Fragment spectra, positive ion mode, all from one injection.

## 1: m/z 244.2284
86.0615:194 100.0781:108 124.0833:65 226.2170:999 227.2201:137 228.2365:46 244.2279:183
Neutral losses: H2O to 226.2170. Candidate ion formulas, none certain: C14H30NO2+ (38% of fragment height). Top candidate: [M+H]+ of C14H29NO2. RT 312 s.

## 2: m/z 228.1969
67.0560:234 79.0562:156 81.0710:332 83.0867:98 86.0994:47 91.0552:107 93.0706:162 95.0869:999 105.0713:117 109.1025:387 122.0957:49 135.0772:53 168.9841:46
The ion is C13H26NO2+. A better scan would help confirm this. RT 333 s.

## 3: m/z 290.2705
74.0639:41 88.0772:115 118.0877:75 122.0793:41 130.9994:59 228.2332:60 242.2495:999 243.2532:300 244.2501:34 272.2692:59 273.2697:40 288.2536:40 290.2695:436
Candidate ion formulas, none certain: C16H36NO3+ (37% of fragment height). RT 350 s.

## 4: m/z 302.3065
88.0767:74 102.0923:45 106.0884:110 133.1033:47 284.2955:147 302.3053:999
The ion is C18H40NO2+. RT 384 s.
Candidates, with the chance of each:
stearic acid, CCCCCCCCCCCCCCCCCC(=O)O as [M+NH4]+ (0.30)
2,2'-(Tetradecylimino)diethanol, CCCCCCCCCCCCCCN(CCO)CCO as [M+H]+ (0.09)
other (0.61)
Annotated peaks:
88.0767 = C4H10NO+
102.0923 = C5H12NO+
284.2955 = C18H38NO+
302.3053 = C18H40NO2+ precursor

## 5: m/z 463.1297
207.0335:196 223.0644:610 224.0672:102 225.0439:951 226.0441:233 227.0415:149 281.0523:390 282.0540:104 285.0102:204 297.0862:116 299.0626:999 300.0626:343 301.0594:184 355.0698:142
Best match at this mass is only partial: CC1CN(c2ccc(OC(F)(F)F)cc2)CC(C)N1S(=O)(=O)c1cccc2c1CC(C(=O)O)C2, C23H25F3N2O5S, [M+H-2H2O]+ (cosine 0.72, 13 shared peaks). RT 497 s.

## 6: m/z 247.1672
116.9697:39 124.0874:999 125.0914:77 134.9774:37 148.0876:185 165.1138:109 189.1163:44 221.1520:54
Best ion formula, uncertain: C12H19N6+. RT 529 s.
Annotated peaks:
124.0874 = C6H10N3+
148.0876 = C8H10N3+
165.1138 = C8H13N4+
221.1520 = C10H17N6+

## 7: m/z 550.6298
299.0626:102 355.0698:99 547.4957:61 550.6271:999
Likely siloxane background ion. RT 553 s.

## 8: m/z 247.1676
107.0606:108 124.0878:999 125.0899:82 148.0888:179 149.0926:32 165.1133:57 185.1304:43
Best ion formula, uncertain: C12H19N6+. RT 562 s.
Annotated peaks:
107.0606 = C6H7N2+
124.0878 = C6H10N3+
165.1133 = C8H13N4+

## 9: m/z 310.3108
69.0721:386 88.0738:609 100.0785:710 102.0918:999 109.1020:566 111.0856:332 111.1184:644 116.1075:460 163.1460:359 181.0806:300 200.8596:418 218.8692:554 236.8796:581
Tentatively the lipid FA 20:1 amide (C20H39NO, [M+H]+). Some main peaks are unassigned, so the spectrum may be mixed. RT 579 s.

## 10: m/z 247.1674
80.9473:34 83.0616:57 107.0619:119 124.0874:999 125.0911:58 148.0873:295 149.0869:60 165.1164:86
Best ion formula, uncertain: C12H19N6+. The call may need more than this one scan. RT 591 s.
Annotated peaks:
124.0874 = C6H10N3+
148.0873 = C8H10N3+

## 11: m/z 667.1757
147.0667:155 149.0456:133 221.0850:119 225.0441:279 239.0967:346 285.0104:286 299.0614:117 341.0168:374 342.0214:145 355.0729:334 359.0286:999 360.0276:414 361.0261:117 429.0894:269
Likely siloxane background ion. RT 600 s.

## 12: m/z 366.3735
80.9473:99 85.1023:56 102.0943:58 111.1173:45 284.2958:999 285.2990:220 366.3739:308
[M+H]+ of C24H47NO; a weak lead is N-cyclohexyloctadecanamide, CCCCCCCCCCCCCCCCCC(=O)NC1CCCCC1 or something close to it. RT 608 s.
Candidates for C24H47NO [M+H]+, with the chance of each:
N-cyclohexyloctadecanamide, CCCCCCCCCCCCCCCCCC(=O)NC1CCCCC1 (0.65)
other (0.35)
Annotated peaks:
85.1023 = C6H13+
111.1173 = C8H15+
284.2958 = C18H38NO+
366.3739 = C24H48NO+ precursor

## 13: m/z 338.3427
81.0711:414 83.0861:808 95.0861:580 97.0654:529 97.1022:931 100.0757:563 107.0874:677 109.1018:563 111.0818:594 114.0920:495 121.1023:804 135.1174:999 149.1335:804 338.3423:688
Ion C22H44NO+, likely [M+H]+ of C22H43NO; structure open. RT 614 s.
Annotated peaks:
81.0711 = C6H9+
83.0861 = C6H11+
95.0861 = C7H11+
97.0654 = C6H9O+
97.1022 = C7H13+
100.0757 = C5H10NO+
109.1018 = C8H13+
114.0920 = C6H12NO+
121.1023 = C9H13+
135.1174 = C10H15+
149.1335 = C11H17+
338.3423 = C22H44NO+ precursor

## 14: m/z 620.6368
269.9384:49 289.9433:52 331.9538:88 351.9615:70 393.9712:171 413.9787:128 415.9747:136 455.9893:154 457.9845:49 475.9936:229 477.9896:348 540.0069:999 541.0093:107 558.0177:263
Likely inorganic or metal-containing ion. A better scan would help confirm this. RT 624 s.

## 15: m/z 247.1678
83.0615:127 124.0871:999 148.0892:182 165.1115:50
Best ion formula, uncertain: C12H19N6+. RT 624 s.
Annotated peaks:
83.0615 = C4H7N2+
124.0871 = C6H10N3+

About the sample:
MS platform: maXis
Run type: blank
Method: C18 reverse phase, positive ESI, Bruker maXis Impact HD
Study: U19 - HNRC Plasma HIV and Depression - Updated Project - ReDU
Tags: HNRC, Plasma, HIV, Depression
Repository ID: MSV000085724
